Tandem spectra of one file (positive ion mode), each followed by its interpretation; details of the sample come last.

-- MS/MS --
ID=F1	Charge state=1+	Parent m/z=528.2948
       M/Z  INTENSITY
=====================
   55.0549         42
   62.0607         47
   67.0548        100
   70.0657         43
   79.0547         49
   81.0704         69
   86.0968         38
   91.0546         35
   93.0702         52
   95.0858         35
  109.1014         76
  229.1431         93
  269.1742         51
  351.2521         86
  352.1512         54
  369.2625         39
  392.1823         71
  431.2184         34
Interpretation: Low-mass fragments fit 109.1014 C8H13+, 95.0858 C7H11+, 93.0702 C7H9+, 91.0546 C7H7+, 86.0968 C5H12N+, 81.0704 C6H9+, 79.0547 C6H7+, 70.0657 C4H8N+, 67.0548 C5H7+, 62.0607 C2H8NO+, 55.0549 C4H7+. Retention 2.4 min.

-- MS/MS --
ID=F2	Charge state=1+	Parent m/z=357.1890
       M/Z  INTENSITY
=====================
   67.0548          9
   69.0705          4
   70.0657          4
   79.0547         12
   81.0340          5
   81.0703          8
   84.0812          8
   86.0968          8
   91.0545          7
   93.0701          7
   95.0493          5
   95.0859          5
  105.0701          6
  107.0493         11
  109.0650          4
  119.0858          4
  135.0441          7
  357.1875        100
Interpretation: Low-mass fragments fit 119.0858 C9H11+, 109.0650 C7H9O+, 107.0493 C7H7O+, 105.0701 C8H9+, 95.0859 C7H11+, 95.0493 C6H7O+, 93.0701 C7H9+, 91.0545 C7H7+, 86.0968 C5H12N+, 84.0812 C5H10N+, 81.0703 C6H9+, 81.0340 C5H5O+, 79.0547 C6H7+, 70.0657 C4H8N+, 69.0705 C5H9+, 67.0548 C5H7+. Retention 2.4 min.

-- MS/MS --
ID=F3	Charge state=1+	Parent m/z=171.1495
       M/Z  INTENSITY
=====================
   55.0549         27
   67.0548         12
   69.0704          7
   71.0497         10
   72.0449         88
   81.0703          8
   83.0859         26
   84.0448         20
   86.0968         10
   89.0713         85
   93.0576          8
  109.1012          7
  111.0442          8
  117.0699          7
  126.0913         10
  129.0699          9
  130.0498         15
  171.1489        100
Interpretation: C9H19N2O+; most likely C9H18N2O as [M+H]+. No structure assigned. Retention 2.5 min.
Assigned peaks: 55.0549: C4H7+ (loss of C5H12N2O); 67.0548: C5H7+ (loss of C4H12N2O); 69.0704: C5H9+ (loss of C4H10N2O); 71.0497: C4H7O+ (loss of C5H12N2); 72.0449: C3H6NO+ (loss of C6H13N); 81.0703: C6H9+ (loss of C3H10N2O); 83.0859: C6H11+ (loss of C3H8N2O); 84.0448: C4H6NO+ (loss of C5H13N); 86.0968: C5H12N+ (loss of C4H7NO); 89.0713: C3H9N2O+ (loss of C6H10); 109.1012: C8H13+ (loss of CH6N2O); 126.0913: C7H12NO+ (loss of C2H7N); 171.1489: C9H19N2O+ precursor

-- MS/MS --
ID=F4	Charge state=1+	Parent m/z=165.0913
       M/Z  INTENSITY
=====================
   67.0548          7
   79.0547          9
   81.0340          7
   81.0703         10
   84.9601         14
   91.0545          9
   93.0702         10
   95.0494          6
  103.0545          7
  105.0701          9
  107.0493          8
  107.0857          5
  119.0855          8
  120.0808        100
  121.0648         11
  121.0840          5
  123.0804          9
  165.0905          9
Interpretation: Low-mass fragments fit 120.0808 C8H10N+, 119.0855 C9H11+, 107.0493 C7H7O+, 105.0701 C8H9+, 103.0545 C8H7+, 95.0494 C6H7O+, 93.0702 C7H9+, 91.0545 C7H7+, 81.0703 C6H9+, 81.0340 C5H5O+, 79.0547 C6H7+, 67.0548 C5H7+. Retention 2.5 min.

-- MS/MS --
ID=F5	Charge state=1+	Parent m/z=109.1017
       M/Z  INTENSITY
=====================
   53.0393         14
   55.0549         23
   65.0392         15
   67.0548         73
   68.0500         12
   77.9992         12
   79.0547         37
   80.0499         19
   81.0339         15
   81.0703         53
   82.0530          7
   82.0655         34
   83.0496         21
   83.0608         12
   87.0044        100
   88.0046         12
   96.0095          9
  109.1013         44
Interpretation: Neutral losses: C2H4 to 81.0703, C3H6 to 67.0548, C4H8 to 53.0393. Low-mass fragments fit 81.0703 C6H9+, 79.0547 C6H7+, 67.0548 C5H7+, 65.0392 C5H5+, 55.0549 C4H7+, 53.0393 C4H5+. Retention 2.4 min.

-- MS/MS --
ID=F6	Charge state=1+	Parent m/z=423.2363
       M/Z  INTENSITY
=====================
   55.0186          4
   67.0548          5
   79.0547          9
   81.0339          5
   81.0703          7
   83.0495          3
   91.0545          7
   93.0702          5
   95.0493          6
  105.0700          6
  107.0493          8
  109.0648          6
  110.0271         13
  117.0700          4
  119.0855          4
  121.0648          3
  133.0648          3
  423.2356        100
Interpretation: Low-mass fragments fit 119.0855 C9H11+, 117.0700 C9H9+, 109.0648 C7H9O+, 107.0493 C7H7O+, 105.0700 C8H9+, 95.0493 C6H7O+, 93.0702 C7H9+, 91.0545 C7H7+, 83.0495 C5H7O+, 81.0703 C6H9+, 81.0339 C5H5O+, 79.0547 C6H7+, 67.0548 C5H7+, 55.0186 C3H3O+. Retention 2.5 min.

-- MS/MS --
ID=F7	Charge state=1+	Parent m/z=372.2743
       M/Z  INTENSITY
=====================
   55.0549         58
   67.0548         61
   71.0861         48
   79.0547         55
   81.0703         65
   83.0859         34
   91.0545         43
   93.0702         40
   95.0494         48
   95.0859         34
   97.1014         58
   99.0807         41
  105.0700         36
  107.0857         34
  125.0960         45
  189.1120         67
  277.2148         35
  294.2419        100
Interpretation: C20H38NO5+; most likely C20H34O5 as [M+NH4]+. No structure assigned. Retention 2.5 min.
Assigned peaks: 55.0549: C4H7+; 67.0548: C5H7+; 71.0861: C5H11+; 79.0547: C6H7+; 81.0703: C6H9+; 83.0859: C6H11+; 91.0545: C7H7+; 93.0702: C7H9+; 95.0494: C6H7O+; 95.0859: C7H11+; 97.1014: C7H13+; 99.0807: C6H11O+; 105.0700: C8H9+; 107.0857: C8H11+; 125.0960: C8H13O+; 189.1120: C9H17O4+ (loss of C11H21NO)
Candidates for C20H34O5 [M+NH4]+, with the chance of each: 39% alprostadil, CCCCCC(O)C=CC1C(O)CC(=O)C1CCCCCCC(=O)O; 5% 6-beta-Prostaglandin I1, CCCCCC(O)C=CC1C(O)CC2OC(CCCCC(=O)O)CC21; 4% Prostaglandin H1, CCCCCC(O)C=CC1C2CC(OO2)C1CCCCCCC(=O)O; 52% something else

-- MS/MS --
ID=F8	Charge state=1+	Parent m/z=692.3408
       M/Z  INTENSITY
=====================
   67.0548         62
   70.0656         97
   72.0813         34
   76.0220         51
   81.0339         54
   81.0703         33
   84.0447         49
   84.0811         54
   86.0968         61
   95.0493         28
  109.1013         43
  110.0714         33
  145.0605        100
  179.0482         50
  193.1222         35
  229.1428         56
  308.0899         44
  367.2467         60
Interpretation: Low-mass fragments fit 145.0605 C5H9N2O3+, 110.0714 C5H8N3+, 109.1013 C8H13+, 95.0493 C6H7O+, 86.0968 C5H12N+, 84.0811 C5H10N+, 84.0447 C4H6NO+, 81.0703 C6H9+, 81.0339 C5H5O+, 72.0813 C4H10N+, 70.0656 C4H8N+, 67.0548 C5H7+. Retention 2.5 min.

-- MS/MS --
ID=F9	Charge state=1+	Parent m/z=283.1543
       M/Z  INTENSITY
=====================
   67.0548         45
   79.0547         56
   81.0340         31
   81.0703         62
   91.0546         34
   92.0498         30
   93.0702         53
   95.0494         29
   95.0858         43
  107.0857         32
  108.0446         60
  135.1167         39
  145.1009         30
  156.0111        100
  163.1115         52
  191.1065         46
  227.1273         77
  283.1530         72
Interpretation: Tentative composition C15H23O5+. Retention 2.5 min.
Assigned peaks: 67.0548: C5H7+; 79.0547: C6H7+; 81.0340: C5H5O+; 81.0703: C6H9+; 91.0546: C7H7+ (loss of C8H16O5); 93.0702: C7H9+ (loss of C8H14O5); 95.0494: C6H7O+ (loss of C9H16O4); 95.0858: C7H11+ (loss of C8H12O5); 107.0857: C8H11+ (loss of C7H12O5); 135.1167: C10H15+ (loss of C5H8O5); 145.1009: C11H13+ (loss of C4H10O5); 163.1115: C11H15O+ (loss of C4H8O4); 191.1065: C12H15O2+ (loss of C3H8O3); 227.1273: C12H19O4+ (loss of C3H4O); 283.1530: C15H23O5+ precursor

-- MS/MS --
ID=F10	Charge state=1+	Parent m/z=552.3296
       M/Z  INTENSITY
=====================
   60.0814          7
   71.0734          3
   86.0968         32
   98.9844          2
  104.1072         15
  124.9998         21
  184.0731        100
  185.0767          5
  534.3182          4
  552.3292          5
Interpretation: A weak lead: LPC 18:2;O2, C26H50NO9P, [M+H]+. Retention 2.6 min.
Assigned peaks: 60.0814: C3H10N+; 86.0968: C5H12N+; 104.1072: C5H14NO+; 124.9998: C2H6O4P+; 184.0731: C5H15NO4P+; 552.3292: C26H51NO9P+ precursor

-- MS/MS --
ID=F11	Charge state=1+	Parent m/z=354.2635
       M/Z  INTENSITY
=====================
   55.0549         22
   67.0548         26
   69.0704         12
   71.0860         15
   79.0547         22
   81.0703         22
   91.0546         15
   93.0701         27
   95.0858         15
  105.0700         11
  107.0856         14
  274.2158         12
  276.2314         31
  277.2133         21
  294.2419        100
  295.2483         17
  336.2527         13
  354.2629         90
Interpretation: Composition C20H36NO4+; not identified further. Retention 2.5 min.
Assigned peaks: 55.0549: C4H7+; 67.0548: C5H7+; 69.0704: C5H9+; 71.0860: C5H11+; 79.0547: C6H7+; 81.0703: C6H9+; 91.0546: C7H7+; 93.0701: C7H9+; 95.0858: C7H11+; 105.0700: C8H9+; 107.0856: C8H11+; 274.2158: C18H28NO+ (loss of C2H8O3); 336.2527: C20H34NO3+ (loss of H2O); 354.2629: C20H36NO4+ precursor

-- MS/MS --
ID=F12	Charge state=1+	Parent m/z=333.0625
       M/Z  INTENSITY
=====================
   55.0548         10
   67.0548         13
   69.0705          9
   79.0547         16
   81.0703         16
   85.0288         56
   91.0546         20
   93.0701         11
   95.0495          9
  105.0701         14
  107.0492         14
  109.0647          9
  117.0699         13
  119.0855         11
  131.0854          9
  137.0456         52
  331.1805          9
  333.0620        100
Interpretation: Low-mass fragments fit 131.0854 C10H11+, 119.0855 C9H11+, 117.0699 C9H9+, 107.0492 C7H7O+, 105.0701 C8H9+, 95.0495 C6H7O+, 93.0701 C7H9+, 91.0546 C7H7+, 85.0288 C4H5O2+, 81.0703 C6H9+, 79.0547 C6H7+, 69.0705 C5H9+, 67.0548 C5H7+, 55.0548 C4H7+. Retention 2.5 min.

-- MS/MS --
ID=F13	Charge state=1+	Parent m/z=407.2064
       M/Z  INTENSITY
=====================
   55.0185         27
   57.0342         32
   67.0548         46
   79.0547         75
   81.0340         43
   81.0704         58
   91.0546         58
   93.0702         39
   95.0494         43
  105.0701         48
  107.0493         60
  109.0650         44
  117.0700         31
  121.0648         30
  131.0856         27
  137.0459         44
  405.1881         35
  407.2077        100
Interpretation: Low-mass fragments fit 137.0459 C5H5N4O+, 131.0856 C10H11+, 117.0700 C9H9+, 109.0650 C7H9O+, 107.0493 C7H7O+, 105.0701 C8H9+, 95.0494 C6H7O+, 93.0702 C7H9+, 91.0546 C7H7+, 81.0704 C6H9+, 81.0340 C5H5O+, 79.0547 C6H7+, 67.0548 C5H7+, 57.0342 C3H5O+, 55.0185 C3H3O+. Formula candidates: C23H27N4O3+ 0.13. Retention 2.4 min.

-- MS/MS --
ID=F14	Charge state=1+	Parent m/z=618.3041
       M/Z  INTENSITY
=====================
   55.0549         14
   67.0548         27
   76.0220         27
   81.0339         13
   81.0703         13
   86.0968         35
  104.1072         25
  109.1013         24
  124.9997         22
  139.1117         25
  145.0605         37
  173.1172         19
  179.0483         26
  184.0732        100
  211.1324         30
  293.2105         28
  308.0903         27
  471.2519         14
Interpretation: Low-mass fragments fit 145.0605 C5H9N2O3+, 109.1013 C8H13+, 104.1072 C5H14NO+, 86.0968 C5H12N+, 81.0703 C6H9+, 81.0339 C5H5O+, 67.0548 C5H7+, 55.0549 C4H7+. Formula candidates: C28H48N3O10S+ 0.14. Retention 2.6 min.

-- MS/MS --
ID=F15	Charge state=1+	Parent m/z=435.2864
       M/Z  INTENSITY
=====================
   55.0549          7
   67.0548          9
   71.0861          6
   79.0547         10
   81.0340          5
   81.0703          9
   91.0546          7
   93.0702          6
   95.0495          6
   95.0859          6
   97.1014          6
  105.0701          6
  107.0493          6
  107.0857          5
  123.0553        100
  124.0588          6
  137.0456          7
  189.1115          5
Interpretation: Low-mass fragments fit 107.0857 C8H11+, 107.0493 C7H7O+, 105.0701 C8H9+, 97.1014 C7H13+, 95.0859 C7H11+, 95.0495 C6H7O+, 93.0702 C7H9+, 91.0546 C7H7+, 81.0703 C6H9+, 81.0340 C5H5O+, 79.0547 C6H7+, 71.0861 C5H11+, 67.0548 C5H7+, 55.0549 C4H7+. Retention 2.5 min.

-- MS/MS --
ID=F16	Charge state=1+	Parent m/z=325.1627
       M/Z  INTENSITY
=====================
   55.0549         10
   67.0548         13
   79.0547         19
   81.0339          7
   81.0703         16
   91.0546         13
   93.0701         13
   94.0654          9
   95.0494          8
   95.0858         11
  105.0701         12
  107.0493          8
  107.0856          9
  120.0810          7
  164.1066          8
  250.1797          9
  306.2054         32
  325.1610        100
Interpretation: Low-mass fragments fit 120.0810 C8H10N+, 107.0856 C8H11+, 107.0493 C7H7O+, 105.0701 C8H9+, 95.0858 C7H11+, 95.0494 C6H7O+, 94.0654 C6H8N+, 93.0701 C7H9+, 91.0546 C7H7+, 81.0703 C6H9+, 81.0339 C5H5O+, 79.0547 C6H7+, 67.0548 C5H7+, 55.0549 C4H7+. Retention 2.4 min.

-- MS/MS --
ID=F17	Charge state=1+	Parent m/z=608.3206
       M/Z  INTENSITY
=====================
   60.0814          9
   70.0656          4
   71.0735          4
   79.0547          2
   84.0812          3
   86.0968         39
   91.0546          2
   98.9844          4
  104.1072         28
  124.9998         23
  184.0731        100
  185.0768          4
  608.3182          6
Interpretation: Low-mass fragments fit 104.1072 C5H14NO+, 86.0968 C5H12N+, 60.0814 C3H10N+. Retention 2.5 min.

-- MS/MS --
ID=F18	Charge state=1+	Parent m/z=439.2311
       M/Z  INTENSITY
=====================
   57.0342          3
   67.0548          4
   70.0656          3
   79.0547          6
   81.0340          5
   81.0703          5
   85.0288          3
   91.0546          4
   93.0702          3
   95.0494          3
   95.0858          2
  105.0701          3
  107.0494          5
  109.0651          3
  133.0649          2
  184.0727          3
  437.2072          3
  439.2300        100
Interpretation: Low-mass fragments fit 109.0651 C7H9O+, 107.0494 C7H7O+, 105.0701 C8H9+, 95.0858 C7H11+, 95.0494 C6H7O+, 93.0702 C7H9+, 91.0546 C7H7+, 85.0288 C4H5O2+, 81.0703 C6H9+, 81.0340 C5H5O+, 79.0547 C6H7+, 70.0656 C4H8N+, 67.0548 C5H7+, 57.0342 C3H5O+. Retention 2.5 min.

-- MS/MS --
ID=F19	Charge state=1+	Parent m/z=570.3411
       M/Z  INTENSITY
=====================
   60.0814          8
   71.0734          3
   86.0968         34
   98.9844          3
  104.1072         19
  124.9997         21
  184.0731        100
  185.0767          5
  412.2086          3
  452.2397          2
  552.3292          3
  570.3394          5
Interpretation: A weak lead: LPC 18:1;O3, C26H52NO10P, [M+H]+. A better scan would help confirm this. Retention 2.4 min.
Assigned peaks: 60.0814: C3H10N+; 86.0968: C5H12N+; 104.1072: C5H14NO+; 124.9997: C2H6O4P+; 184.0731: C5H15NO4P+; 570.3394: C26H53NO10P+ precursor

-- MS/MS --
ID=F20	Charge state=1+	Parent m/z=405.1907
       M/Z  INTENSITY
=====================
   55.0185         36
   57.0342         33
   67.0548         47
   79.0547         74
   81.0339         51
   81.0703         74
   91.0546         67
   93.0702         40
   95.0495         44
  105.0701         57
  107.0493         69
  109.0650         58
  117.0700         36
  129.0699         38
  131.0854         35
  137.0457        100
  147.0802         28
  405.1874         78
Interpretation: Low-mass fragments fit 131.0854 C10H11+, 129.0699 C10H9+, 117.0700 C9H9+, 109.0650 C7H9O+, 107.0493 C7H7O+, 105.0701 C8H9+, 95.0495 C6H7O+, 93.0702 C7H9+, 91.0546 C7H7+, 81.0703 C6H9+, 81.0339 C5H5O+, 79.0547 C6H7+, 67.0548 C5H7+, 57.0342 C3H5O+, 55.0185 C3H3O+. Retention 2.5 min.

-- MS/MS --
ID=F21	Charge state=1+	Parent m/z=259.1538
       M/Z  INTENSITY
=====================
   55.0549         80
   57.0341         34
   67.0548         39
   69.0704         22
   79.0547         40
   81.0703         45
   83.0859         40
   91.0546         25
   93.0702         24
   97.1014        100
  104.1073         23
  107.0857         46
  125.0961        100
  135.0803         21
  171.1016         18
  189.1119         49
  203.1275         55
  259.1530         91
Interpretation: C13H23O5+; most likely C13H22O5 as [M+H]+. No structure assigned. Retention 2.5 min.
Assigned peaks: 55.0549: C4H7+; 57.0341: C3H5O+; 67.0548: C5H7+ (loss of C8H16O5); 69.0704: C5H9+ (loss of C8H14O5); 79.0547: C6H7+ (loss of C7H16O5); 81.0703: C6H9+ (loss of C7H14O5); 83.0859: C6H11+ (loss of C7H12O5); 91.0546: C7H7+ (loss of C6H16O5); 93.0702: C7H9+ (loss of C6H14O5); 97.1014: C7H13+ (loss of C6H10O5); 107.0857: C8H11+ (loss of C5H12O5); 125.0961: C8H13O+ (loss of C5H10O4); 135.0803: C9H11O+ (loss of C4H12O4); 171.1016: C9H15O3+ (loss of C4H8O2); 189.1119: C9H17O4+ (loss of C4H6O); 203.1275: C10H19O4+ (loss of C3H4O); 259.1530: C13H23O5+ precursor
Candidates for C13H22O5 [M+H]+, with the chance of each: 5% COC(=O)CCCCCCCC(=O)OCC1CO1 (in silico); 4% 9-[(3-methyloxiran-2-yl)methoxy]-9-oxononanoic acid, CC1OC1COC(=O)CCCCCCCC(=O)O; 3% 10-(oxiran-2-ylmethoxy)-10-oxodecanoic acid, O=C(O)CCCCCCCCC(=O)OCC1CO1; 88% something else

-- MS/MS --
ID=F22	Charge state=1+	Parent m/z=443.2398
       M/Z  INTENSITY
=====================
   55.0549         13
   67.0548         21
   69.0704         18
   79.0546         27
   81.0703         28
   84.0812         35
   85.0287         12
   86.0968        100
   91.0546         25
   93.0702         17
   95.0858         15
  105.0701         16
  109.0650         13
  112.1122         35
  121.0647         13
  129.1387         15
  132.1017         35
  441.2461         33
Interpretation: Low-mass fragments fit 129.1387 C7H17N2+, 112.1122 C7H14N+, 109.0650 C7H9O+, 105.0701 C8H9+, 95.0858 C7H11+, 93.0702 C7H9+, 91.0546 C7H7+, 86.0968 C5H12N+, 85.0287 C4H5O2+, 84.0812 C5H10N+, 81.0703 C6H9+, 79.0546 C6H7+, 69.0704 C5H9+, 67.0548 C5H7+, 55.0549 C4H7+. Retention 2.6 min.

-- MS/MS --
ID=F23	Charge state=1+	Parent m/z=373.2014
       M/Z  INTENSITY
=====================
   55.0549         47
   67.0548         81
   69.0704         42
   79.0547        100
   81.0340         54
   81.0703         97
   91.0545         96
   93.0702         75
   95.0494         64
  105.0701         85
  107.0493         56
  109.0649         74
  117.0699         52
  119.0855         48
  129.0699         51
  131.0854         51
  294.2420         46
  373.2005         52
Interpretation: Low-mass fragments fit 131.0854 C10H11+, 129.0699 C10H9+, 119.0855 C9H11+, 117.0699 C9H9+, 109.0649 C7H9O+, 107.0493 C7H7O+, 105.0701 C8H9+, 95.0494 C6H7O+, 93.0702 C7H9+, 91.0545 C7H7+, 81.0703 C6H9+, 81.0340 C5H5O+, 79.0547 C6H7+, 69.0704 C5H9+, 67.0548 C5H7+, 55.0549 C4H7+. Formula candidates: C23H25N4O+ 0.14. Retention 2.5 min.

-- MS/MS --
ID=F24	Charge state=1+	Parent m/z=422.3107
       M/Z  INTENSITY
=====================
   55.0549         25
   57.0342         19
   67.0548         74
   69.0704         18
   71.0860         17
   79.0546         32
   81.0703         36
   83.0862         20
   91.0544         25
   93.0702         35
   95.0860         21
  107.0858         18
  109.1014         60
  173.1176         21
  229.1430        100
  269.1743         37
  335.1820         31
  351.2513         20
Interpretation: A weak lead: MG 18:1;O3, C21H40O7, [M+NH4]+. Retention 2.6 min.
Assigned peaks: 55.0549: C4H7+; 57.0342: C3H5O+; 67.0548: C5H7+; 69.0704: C5H9+; 71.0860: C5H11+; 79.0546: C6H7+; 81.0703: C6H9+; 83.0862: C6H11+; 91.0544: C7H7+; 93.0702: C7H9+; 95.0860: C7H11+; 107.0858: C8H11+; 109.1014: C8H13+; 173.1176: C9H17O3+; 229.1430: C12H21O4+ (loss of C9H23NO3)

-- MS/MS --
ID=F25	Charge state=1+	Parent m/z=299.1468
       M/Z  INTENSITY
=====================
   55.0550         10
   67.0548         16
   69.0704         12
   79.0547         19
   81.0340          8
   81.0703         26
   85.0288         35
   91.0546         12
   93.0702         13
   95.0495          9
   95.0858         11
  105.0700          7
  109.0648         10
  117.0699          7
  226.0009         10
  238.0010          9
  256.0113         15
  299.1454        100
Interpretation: Low-mass fragments fit 117.0699 C9H9+, 109.0648 C7H9O+, 105.0700 C8H9+, 95.0858 C7H11+, 95.0495 C6H7O+, 93.0702 C7H9+, 91.0546 C7H7+, 85.0288 C4H5O2+, 81.0703 C6H9+, 81.0340 C5H5O+, 79.0547 C6H7+, 69.0704 C5H9+, 67.0548 C5H7+, 55.0550 C4H7+. Retention 2.5 min.

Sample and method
Species: Mus musculus
Instrument: Q Exactive Plus
Run details: treatment: infected, benznidazole; material: oesophagus; strain: C3H/HeJ; method: C8 column, positive mode, Q Exactive Plus; time: 17 days after infection; health: acute Chagas disease
Study: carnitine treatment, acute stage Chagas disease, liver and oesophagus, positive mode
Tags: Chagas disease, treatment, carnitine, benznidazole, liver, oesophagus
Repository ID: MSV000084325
